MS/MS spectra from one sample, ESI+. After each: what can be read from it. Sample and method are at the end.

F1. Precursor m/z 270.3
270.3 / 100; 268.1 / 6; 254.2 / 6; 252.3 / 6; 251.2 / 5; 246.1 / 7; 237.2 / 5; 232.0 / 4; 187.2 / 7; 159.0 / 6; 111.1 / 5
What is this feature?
Tentative composition C17H36NO+. This scan alone may not settle the call. Elutes at 9.9 min.

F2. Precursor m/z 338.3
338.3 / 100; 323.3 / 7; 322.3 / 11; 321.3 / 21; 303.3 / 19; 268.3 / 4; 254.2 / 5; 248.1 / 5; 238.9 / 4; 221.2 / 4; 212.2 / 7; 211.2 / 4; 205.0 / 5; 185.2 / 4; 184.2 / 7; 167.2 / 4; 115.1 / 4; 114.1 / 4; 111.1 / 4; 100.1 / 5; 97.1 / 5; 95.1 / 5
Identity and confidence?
Tentatively the lipid FA 22:1 amide (C22H43NO, [M+H]+). Confidence 0.58. Elutes at 10.2 min.

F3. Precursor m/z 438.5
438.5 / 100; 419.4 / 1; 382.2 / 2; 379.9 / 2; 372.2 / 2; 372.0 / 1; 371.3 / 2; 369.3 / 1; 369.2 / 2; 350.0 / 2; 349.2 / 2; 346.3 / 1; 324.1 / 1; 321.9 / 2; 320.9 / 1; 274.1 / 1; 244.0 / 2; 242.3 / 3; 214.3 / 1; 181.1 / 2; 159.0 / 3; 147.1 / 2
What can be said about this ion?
Tentative composition C30H64N+. This scan alone may not settle the call. Elutes at 10.7 min.

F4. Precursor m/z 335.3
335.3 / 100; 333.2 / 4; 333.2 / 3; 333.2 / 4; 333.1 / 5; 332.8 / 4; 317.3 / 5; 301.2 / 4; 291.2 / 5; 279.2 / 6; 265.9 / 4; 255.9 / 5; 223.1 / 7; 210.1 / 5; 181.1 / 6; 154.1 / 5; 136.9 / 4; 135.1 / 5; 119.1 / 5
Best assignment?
Tentative composition C21H35O3+. This ion alone may not settle the call. Elutes at 9.1 min.

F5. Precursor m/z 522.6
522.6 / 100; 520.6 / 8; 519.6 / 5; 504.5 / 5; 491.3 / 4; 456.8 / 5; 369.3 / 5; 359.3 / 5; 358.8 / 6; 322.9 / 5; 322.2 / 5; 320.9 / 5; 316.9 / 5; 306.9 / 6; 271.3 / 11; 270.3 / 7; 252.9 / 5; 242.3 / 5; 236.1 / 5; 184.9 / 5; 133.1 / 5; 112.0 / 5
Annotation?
Tentative composition C36H76N+. This scan alone may not settle the call. Elutes at 9.8 min.

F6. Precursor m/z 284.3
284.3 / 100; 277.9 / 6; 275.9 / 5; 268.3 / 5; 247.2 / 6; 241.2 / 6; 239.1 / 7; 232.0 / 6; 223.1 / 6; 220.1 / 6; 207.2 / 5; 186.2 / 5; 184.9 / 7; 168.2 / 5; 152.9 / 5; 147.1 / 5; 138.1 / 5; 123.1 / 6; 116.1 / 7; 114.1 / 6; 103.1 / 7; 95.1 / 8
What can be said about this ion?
Tentative composition C18H38NO+. This scan alone may not settle the call. Elutes at 9.0 min.

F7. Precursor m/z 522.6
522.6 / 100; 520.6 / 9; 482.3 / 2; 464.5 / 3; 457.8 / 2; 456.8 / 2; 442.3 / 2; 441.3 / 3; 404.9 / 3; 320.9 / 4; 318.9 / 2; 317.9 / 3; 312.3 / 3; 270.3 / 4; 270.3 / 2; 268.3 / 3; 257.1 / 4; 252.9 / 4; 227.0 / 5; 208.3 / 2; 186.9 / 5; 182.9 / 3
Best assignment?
Tentative composition C36H76N+. This scan alone may not settle the call. Elutes at 10.8 min.

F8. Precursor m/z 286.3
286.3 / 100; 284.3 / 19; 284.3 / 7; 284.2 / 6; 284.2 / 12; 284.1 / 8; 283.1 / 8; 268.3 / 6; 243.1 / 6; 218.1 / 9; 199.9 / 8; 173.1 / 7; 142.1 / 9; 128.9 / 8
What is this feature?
Tentative composition C18H40NO+. This scan alone may not settle the call. Elutes at 9.7 min.

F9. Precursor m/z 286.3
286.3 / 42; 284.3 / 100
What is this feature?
Tentative composition C18H40NO+. This scan alone may not settle the call. Elutes at 10.2 min.

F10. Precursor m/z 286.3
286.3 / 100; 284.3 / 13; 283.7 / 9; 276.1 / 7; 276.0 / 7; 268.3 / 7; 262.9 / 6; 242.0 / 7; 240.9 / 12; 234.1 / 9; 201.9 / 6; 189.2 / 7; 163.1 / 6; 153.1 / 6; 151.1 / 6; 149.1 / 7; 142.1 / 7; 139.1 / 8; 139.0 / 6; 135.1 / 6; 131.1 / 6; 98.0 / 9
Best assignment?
Tentative composition C18H40NO+. This scan alone may not settle the call. Elutes at 8.1 min.

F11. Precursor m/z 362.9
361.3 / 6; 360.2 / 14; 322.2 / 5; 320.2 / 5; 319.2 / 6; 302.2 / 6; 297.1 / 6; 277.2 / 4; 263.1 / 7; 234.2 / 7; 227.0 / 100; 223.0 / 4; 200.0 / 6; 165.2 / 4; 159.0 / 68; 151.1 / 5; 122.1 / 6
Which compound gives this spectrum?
Reads as inorganic or metal-containing ion. Confidence 0.80. Elutes at 10.9 min.

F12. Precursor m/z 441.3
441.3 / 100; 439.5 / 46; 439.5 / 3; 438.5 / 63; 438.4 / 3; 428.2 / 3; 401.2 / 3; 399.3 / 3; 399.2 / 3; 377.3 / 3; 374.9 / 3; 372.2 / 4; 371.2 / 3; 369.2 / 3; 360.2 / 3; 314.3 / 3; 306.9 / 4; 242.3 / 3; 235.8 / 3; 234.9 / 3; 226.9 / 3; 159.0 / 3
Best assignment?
Tentative composition C26H42NaO4+. This scan alone may not settle the call. Elutes at 10.7 min.

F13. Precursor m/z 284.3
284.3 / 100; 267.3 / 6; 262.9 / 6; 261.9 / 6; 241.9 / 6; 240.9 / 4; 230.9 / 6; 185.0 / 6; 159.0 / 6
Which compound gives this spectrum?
Tentative composition C18H38NO+. This scan alone may not settle the call. Elutes at 10.6 min.

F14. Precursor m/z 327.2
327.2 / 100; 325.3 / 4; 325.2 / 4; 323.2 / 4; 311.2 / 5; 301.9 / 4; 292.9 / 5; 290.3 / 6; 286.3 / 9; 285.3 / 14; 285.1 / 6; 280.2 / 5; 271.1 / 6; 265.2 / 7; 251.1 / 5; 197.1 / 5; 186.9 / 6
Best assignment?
Tentative composition C20H32NaO2+. This ion alone may not settle the call. Elutes at 9.0 min.

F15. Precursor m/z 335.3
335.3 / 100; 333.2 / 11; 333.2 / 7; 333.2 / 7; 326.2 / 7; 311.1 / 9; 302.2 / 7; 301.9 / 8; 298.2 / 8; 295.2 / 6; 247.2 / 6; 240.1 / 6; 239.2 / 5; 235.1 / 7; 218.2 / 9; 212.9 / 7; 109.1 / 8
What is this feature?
Tentative composition C21H35O3+. This scan alone may not settle the call. Elutes at 8.2 min.

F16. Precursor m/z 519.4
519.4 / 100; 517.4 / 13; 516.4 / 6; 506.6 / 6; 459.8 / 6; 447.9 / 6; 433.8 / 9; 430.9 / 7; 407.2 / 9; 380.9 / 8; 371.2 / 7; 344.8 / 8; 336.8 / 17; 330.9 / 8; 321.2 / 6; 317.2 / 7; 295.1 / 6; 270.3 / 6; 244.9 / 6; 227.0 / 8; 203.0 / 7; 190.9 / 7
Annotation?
Tentative composition C29H52NaO6+. This scan alone may not settle the call. Elutes at 11.0 min.

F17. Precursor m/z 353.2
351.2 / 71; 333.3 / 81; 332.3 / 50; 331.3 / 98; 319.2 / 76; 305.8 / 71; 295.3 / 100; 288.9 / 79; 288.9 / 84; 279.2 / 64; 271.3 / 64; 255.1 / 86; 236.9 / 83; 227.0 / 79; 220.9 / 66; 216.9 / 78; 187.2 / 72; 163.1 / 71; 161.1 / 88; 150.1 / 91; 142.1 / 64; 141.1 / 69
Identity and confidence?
Tentative composition C22H34NaO2+. This ion alone may not settle the call. Elutes at 9.4 min.

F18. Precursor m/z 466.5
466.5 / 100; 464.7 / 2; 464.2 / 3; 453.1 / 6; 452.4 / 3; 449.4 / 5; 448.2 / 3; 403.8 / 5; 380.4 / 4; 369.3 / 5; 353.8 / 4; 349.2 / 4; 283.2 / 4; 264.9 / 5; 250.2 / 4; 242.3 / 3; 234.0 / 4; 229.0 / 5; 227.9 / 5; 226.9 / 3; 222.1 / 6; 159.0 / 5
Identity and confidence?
Tentative composition C32H68N+. This scan alone may not settle the call. Elutes at 10.3 min.

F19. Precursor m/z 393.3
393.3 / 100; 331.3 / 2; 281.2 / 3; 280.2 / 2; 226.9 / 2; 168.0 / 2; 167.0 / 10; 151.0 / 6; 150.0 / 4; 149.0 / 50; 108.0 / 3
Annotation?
Tentative composition C22H42NaO4+. This scan alone may not settle the call. Elutes at 10.1 min.

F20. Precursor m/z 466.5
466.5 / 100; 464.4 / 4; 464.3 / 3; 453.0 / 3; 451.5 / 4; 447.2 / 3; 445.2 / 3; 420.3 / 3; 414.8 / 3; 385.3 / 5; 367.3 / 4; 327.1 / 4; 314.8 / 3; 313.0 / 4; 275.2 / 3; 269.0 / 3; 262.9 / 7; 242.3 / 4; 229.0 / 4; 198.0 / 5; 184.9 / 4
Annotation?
Tentative composition C32H68N+. This scan alone may not settle the call. Elutes at 9.8 min.

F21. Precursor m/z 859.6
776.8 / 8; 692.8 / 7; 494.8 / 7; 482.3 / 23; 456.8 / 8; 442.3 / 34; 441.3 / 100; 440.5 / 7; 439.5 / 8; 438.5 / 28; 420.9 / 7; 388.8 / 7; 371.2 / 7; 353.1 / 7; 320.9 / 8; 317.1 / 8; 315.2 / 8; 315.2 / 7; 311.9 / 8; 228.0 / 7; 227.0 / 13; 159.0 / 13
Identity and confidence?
Composition C52H84NaO8+; not identified further. This scan alone may not settle the call. Confidence 0.96. Elutes at 10.7 min.

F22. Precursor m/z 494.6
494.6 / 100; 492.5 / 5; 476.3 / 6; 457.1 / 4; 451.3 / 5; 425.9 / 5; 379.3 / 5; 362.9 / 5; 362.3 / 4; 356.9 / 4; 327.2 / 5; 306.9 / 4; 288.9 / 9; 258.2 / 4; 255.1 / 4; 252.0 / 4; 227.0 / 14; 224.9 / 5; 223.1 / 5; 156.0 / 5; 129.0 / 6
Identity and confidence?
Tentative composition C34H72N+. This scan alone may not settle the call. Elutes at 9.2 min.

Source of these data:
Source: Cyanobacteria
Acquired on: maXis
Preparation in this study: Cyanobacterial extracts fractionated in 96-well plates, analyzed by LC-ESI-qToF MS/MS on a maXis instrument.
Run details: method: LC-ESI-qToF MS/MS, maXis
Dataset: Cyanobacteria
